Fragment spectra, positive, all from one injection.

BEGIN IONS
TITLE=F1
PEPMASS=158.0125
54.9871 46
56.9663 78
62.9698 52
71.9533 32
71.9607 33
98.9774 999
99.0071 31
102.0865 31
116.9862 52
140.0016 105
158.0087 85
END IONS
Reads as inorganic or metal-containing ion. Observed at 0.1 min.

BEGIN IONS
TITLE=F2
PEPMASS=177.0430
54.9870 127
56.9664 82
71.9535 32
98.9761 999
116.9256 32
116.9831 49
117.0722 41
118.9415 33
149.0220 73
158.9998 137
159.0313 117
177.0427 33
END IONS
Reads as metal adduct ion. Observed at 0.1 min.

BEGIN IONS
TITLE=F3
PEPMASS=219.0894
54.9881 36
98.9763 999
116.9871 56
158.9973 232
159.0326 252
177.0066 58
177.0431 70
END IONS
Reads as metal adduct ion. Observed at 0.1 min.

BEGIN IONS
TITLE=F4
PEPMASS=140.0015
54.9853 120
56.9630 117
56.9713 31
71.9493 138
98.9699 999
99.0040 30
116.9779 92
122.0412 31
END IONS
Reads as inorganic or metal-containing ion. Observed at 0.1 min.

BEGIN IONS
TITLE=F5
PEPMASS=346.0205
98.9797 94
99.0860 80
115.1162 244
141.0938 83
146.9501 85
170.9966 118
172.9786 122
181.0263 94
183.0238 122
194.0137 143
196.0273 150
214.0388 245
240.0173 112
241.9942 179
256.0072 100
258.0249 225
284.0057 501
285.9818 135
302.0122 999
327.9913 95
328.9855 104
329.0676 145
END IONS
Tentative formulas, best first: C16H7ClF2N3O2+ 0.37. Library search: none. Observed at 0.3 min.

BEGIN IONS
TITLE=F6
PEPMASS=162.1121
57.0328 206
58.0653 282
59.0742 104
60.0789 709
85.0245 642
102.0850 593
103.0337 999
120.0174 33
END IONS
Fragments with one fitting formula: 58.0653 C3H8N+, 57.0328 C3H5O+. No confident formula. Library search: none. Observed at 0.3 min.

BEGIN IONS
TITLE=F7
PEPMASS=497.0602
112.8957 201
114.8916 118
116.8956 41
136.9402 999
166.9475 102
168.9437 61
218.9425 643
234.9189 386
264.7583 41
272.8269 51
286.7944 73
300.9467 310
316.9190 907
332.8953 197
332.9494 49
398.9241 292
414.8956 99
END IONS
Reads as inorganic or metal-containing ion. Observed at 0.4 min.

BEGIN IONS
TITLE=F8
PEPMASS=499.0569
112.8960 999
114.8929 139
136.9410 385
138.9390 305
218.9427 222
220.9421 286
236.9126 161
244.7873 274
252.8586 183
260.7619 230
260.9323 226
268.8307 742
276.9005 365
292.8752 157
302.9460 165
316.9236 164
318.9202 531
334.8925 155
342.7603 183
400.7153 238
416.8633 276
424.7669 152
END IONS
Reads as inorganic or metal-containing ion. Observed at 0.4 min.

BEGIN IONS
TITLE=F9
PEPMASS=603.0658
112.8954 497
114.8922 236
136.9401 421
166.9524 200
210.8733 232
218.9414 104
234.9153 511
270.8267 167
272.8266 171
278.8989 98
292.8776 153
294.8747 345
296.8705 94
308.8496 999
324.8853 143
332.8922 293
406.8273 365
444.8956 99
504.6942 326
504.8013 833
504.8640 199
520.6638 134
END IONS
Reads as inorganic or metal-containing ion. Observed at 0.4 min.

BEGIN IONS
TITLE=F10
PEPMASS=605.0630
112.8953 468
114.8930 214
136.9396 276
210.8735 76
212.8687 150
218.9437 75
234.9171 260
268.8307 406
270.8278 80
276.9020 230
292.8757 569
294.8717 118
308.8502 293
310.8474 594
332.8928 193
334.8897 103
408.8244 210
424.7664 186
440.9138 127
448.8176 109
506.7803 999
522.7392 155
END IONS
Reads as inorganic or metal-containing ion. Observed at 0.4 min.

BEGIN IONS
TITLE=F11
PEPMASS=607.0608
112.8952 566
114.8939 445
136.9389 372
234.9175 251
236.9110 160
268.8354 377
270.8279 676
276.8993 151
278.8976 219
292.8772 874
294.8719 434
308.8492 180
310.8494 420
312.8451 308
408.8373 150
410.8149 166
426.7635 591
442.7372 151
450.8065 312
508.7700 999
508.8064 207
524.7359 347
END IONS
Reads as inorganic or metal-containing ion. Observed at 0.4 min.

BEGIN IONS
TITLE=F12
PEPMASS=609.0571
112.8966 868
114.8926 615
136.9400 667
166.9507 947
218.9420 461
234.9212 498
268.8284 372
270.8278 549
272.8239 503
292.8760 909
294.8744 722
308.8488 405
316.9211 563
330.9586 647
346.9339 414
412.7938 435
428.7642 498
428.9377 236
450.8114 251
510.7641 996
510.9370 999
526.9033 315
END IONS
Reads as inorganic or metal-containing ion. Observed at 0.4 min.

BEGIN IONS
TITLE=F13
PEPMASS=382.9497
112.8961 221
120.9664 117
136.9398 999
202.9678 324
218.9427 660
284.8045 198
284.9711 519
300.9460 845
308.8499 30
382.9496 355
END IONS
Reads as inorganic or metal-containing ion. Observed at 0.4 min.

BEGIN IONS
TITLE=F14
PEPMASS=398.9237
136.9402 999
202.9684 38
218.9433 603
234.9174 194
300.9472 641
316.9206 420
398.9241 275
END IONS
Reads as inorganic or metal-containing ion. Observed at 0.4 min.

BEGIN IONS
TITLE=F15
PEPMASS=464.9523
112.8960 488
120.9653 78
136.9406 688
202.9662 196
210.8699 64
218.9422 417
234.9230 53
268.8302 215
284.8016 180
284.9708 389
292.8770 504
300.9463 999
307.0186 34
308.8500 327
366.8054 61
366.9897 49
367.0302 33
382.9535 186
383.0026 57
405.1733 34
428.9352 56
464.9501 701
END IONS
Reads as inorganic or metal-containing ion. Observed at 0.4 min.

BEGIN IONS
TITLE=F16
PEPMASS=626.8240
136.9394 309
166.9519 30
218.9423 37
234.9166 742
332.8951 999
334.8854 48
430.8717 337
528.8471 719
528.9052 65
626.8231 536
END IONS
Reads as inorganic or metal-containing ion. Observed at 0.4 min.

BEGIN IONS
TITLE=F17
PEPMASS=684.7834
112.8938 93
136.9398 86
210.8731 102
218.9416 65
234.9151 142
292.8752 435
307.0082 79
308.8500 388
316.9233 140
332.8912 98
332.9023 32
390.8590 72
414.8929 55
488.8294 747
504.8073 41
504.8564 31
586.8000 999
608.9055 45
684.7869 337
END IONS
Reads as inorganic or metal-containing ion. Observed at 0.4 min.

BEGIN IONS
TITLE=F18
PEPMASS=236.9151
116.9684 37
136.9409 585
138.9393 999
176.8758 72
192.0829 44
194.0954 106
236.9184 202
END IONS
Reads as inorganic or metal-containing ion. A better scan would help confirm this. Observed at 0.4 min.

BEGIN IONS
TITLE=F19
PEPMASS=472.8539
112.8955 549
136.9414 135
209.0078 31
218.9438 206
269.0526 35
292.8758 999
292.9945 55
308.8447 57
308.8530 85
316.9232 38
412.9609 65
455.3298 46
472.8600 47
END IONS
Reads as inorganic or metal-containing ion. Observed at 0.4 min.

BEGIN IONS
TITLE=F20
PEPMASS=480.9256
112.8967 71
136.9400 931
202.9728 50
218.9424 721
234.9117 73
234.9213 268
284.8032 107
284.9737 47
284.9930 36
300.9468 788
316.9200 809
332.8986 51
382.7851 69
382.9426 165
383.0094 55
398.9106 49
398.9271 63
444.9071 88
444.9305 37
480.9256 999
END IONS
Reads as inorganic or metal-containing ion. Observed at 0.4 min.

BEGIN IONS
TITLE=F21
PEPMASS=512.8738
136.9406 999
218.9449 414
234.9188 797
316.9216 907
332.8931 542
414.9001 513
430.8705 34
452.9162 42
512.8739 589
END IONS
Reads as inorganic or metal-containing ion. Observed at 0.4 min.

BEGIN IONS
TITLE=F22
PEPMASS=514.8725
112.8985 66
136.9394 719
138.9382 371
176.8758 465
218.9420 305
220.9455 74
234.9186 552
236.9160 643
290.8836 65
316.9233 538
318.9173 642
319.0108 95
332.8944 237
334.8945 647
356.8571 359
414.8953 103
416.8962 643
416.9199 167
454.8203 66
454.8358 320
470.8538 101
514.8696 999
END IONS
Reads as inorganic or metal-containing ion. Observed at 0.5 min.

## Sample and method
Method: reversed phase LC-QTOF
Run type: pooled QC
Data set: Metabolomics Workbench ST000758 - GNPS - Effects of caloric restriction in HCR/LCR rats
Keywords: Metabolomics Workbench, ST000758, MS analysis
